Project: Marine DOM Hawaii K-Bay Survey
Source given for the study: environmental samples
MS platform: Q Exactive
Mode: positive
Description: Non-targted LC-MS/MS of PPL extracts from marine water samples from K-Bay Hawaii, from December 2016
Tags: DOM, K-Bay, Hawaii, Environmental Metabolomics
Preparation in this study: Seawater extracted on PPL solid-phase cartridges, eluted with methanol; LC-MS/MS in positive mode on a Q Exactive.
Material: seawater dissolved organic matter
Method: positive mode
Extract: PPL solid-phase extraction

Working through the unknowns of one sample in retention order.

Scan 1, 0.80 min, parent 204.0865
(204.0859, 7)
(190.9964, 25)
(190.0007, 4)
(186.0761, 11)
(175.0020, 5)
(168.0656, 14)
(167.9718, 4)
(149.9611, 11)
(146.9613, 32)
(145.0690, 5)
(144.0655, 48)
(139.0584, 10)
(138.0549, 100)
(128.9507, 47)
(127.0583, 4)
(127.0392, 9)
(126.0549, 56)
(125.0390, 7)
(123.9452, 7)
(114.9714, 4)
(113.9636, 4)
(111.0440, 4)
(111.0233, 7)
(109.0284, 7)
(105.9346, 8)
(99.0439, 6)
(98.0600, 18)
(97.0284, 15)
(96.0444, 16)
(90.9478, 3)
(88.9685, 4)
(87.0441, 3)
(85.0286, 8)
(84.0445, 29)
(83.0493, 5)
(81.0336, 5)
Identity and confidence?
By mass alone: 144.0655 C6H10NO3+, 85.0286 C4H5O2+, 84.0445 C4H6NO+. No formula scored well. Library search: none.

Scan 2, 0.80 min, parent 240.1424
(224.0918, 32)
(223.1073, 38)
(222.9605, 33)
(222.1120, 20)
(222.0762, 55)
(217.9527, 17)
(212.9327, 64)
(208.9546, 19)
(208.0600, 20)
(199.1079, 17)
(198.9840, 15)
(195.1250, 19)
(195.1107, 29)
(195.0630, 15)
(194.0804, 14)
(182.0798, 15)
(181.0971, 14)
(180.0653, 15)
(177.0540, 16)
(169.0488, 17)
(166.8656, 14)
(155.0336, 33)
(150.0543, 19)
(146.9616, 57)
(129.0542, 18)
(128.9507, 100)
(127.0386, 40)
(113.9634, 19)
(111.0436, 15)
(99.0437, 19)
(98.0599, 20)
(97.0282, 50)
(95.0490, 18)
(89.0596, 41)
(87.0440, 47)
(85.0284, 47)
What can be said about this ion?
By mass alone: 89.0596 C4H9O2+. No formula scored well. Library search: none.

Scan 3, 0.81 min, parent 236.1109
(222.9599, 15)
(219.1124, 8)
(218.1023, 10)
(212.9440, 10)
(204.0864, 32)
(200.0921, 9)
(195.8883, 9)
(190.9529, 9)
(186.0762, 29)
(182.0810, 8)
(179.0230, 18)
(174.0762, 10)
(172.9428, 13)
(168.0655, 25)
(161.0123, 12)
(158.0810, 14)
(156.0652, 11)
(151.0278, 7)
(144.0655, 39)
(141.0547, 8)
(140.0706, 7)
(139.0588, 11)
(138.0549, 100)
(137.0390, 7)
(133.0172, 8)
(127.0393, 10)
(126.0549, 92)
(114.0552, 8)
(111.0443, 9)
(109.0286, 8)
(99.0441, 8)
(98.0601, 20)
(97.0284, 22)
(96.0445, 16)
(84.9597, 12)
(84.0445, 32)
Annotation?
By mass alone: 144.0655 C6H10NO3+, 84.0445 C4H6NO+. No formula scored well. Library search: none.

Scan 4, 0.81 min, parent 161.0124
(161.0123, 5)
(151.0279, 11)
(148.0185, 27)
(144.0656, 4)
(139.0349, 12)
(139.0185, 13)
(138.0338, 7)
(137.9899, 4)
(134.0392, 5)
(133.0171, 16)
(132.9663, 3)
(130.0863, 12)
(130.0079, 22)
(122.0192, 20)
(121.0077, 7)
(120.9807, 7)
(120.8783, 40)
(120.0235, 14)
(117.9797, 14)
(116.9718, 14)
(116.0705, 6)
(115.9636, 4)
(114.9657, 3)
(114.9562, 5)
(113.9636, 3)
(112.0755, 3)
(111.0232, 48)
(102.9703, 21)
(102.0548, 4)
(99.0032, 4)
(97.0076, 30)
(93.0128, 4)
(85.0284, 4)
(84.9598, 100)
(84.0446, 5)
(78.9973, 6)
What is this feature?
Reads as calcium adduct ion (CaC4H9O4+). A better scan would help confirm this. Confidence 0.70.

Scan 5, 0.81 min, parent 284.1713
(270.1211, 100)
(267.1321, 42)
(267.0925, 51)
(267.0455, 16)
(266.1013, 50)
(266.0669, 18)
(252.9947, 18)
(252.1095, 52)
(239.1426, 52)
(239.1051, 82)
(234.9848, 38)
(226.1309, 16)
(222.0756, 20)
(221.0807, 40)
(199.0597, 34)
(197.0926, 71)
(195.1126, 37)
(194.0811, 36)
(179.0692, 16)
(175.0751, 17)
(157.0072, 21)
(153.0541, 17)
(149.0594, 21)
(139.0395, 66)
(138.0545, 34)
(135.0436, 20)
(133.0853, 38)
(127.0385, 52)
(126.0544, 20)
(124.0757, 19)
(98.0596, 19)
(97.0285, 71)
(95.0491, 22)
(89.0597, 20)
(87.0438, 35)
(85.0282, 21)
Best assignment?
By mass alone: 89.0597 C4H9O2+. No formula scored well. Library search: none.

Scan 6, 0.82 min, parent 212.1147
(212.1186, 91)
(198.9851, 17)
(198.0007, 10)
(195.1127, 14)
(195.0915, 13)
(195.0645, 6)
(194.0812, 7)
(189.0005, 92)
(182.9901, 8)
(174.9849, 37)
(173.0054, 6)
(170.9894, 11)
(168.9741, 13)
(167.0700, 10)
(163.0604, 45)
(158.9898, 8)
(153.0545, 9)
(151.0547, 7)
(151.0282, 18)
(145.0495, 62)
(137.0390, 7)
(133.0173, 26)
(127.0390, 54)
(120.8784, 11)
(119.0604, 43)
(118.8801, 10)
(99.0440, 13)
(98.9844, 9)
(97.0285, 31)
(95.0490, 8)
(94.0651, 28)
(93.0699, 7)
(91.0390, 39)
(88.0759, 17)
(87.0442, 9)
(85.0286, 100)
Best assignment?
By mass alone: 94.0651 C6H8N+, 93.0699 C7H9+, 91.0390 C3H7O3+, 88.0759 C4H10NO+. No formula scored well. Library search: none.

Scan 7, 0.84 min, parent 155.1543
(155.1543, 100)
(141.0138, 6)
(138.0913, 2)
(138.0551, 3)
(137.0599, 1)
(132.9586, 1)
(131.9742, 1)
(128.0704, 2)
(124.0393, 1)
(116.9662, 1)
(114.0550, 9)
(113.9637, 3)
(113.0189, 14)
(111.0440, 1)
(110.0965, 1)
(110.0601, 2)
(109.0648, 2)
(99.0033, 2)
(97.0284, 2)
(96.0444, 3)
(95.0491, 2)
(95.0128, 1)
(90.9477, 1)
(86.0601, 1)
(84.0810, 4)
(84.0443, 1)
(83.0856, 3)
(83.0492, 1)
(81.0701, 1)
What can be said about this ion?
By mass alone: 110.0965 C7H12N+, 84.0810 C5H10N+, 83.0856 C6H11+, 81.0701 C6H9+. No formula scored well. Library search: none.

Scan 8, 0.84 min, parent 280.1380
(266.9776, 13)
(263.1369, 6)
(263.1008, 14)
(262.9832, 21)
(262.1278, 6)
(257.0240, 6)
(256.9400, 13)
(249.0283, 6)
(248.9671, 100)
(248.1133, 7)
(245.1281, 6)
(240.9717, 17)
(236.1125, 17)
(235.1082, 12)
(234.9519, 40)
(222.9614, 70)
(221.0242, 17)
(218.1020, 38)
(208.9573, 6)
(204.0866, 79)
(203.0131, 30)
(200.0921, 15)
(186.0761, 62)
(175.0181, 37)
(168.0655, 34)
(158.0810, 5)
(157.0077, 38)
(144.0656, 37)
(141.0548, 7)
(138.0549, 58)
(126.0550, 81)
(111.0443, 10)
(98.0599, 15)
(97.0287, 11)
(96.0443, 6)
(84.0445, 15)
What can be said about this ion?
By mass alone: 144.0656 C6H10NO3+, 84.0445 C4H6NO+. No formula scored well. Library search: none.

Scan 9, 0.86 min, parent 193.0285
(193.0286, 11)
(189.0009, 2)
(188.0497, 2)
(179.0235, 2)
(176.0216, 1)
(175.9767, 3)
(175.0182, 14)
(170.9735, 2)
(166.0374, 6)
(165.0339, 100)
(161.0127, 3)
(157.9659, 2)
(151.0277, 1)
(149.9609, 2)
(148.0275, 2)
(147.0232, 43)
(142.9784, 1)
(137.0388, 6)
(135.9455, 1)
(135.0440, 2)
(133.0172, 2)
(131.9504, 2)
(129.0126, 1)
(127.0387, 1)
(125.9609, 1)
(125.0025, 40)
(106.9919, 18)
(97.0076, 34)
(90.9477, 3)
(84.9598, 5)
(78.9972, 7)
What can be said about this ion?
No formula scored well. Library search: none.

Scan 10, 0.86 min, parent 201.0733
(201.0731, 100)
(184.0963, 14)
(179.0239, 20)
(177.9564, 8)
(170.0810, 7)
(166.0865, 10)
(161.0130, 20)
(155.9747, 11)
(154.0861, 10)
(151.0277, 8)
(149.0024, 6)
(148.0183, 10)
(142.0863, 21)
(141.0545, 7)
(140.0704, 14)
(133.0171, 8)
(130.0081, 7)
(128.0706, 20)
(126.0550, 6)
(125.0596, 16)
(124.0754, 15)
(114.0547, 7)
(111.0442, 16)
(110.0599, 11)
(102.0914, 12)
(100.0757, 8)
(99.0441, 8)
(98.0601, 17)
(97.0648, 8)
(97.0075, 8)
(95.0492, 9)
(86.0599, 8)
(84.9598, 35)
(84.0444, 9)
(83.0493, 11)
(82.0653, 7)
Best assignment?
By mass alone: 84.0444 C4H6NO+, 82.0653 C5H8N+. No formula scored well. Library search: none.

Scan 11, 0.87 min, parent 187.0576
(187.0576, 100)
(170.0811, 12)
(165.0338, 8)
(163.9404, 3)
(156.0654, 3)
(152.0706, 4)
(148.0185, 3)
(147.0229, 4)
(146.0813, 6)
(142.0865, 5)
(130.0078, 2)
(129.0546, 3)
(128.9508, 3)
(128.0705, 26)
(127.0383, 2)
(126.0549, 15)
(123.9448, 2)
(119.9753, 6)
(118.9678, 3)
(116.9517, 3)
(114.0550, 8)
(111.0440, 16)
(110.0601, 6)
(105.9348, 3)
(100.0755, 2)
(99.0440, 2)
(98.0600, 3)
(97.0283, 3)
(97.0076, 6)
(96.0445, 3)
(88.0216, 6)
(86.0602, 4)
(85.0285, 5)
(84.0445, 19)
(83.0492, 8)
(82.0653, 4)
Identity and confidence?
By mass alone: 114.0550 C5H8NO2+, 84.0445 C4H6NO+, 82.0653 C5H8N+. No formula scored well. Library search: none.

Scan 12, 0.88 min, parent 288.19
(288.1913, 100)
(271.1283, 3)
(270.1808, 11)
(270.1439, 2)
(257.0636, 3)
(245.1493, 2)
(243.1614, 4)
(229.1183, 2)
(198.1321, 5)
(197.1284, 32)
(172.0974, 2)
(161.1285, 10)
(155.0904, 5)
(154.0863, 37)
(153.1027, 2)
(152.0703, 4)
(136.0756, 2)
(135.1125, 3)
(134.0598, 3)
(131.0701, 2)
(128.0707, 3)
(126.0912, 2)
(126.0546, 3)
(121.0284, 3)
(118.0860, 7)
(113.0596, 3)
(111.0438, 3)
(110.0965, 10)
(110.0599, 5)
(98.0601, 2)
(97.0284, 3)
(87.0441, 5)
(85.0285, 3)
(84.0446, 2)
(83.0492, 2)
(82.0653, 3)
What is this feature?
By mass alone: 135.1125 C5H15N2O2+, 118.0860 C5H12NO2+, 110.0965 C7H12N+, 87.0441 C4H7O2+, 85.0285 C4H5O2+, 84.0446 C4H6NO+, 82.0653 C5H8N+. No formula scored well. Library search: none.

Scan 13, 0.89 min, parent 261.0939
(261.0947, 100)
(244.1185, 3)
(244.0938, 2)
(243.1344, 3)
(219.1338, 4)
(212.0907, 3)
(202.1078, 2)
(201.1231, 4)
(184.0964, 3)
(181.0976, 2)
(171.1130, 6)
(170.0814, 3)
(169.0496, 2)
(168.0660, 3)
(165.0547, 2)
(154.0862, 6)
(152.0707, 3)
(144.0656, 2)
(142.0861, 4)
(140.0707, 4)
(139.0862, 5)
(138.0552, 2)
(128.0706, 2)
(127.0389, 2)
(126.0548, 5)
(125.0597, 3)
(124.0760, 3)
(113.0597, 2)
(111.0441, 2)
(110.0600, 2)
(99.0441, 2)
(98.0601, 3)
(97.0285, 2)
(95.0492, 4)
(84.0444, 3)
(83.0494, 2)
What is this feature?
By mass alone: 144.0656 C6H10NO3+, 84.0444 C4H6NO+. No formula scored well. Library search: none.

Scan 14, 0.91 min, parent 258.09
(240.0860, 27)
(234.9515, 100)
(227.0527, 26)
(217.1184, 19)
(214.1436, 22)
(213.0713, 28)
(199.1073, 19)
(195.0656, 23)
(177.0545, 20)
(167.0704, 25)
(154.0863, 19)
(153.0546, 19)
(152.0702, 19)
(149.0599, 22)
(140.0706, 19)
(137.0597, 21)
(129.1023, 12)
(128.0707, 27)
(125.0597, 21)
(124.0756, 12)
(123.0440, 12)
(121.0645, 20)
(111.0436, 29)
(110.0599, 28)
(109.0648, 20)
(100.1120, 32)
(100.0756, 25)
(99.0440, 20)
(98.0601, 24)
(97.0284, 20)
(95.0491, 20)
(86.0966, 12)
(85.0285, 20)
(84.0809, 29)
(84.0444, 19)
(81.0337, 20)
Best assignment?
By mass alone: 100.1120 C6H14N+, 86.0966 C5H12N+, 85.0285 C4H5O2+, 84.0809 C5H10N+, 84.0444 C4H6NO+. No formula scored well. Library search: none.

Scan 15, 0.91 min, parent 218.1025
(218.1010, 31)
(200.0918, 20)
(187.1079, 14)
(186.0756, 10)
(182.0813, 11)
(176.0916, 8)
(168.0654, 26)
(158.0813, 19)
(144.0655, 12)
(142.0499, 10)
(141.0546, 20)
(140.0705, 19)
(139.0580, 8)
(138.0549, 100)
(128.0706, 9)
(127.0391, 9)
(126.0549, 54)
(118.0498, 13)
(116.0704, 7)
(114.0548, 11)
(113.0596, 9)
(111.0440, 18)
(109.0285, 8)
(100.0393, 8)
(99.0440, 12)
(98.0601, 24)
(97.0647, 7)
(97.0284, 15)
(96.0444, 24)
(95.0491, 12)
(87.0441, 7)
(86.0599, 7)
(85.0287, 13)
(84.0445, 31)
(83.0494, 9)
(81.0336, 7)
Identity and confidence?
By mass alone: 144.0655 C6H10NO3+, 142.0499 C6H8NO3+, 118.0498 C4H8NO3+, 116.0704 C5H10NO2+, 114.0548 C5H8NO2+, 100.0393 C4H6NO2+, 87.0441 C4H7O2+, 86.0599 C4H8NO+, 85.0287 C4H5O2+, 84.0445 C4H6NO+. No formula scored well. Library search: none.

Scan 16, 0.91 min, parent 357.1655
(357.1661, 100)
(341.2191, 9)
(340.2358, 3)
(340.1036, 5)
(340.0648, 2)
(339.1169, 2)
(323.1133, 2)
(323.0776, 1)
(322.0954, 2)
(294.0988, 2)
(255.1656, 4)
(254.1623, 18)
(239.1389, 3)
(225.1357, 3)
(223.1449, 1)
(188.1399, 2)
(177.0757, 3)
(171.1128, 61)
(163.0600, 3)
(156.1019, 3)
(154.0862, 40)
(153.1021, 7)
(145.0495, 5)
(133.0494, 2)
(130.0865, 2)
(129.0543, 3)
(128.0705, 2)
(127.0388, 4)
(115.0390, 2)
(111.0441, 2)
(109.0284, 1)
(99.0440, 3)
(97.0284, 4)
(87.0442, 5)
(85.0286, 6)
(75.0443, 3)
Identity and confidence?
By mass alone: 87.0442 C4H7O2+, 85.0286 C4H5O2+. No formula scored well. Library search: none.
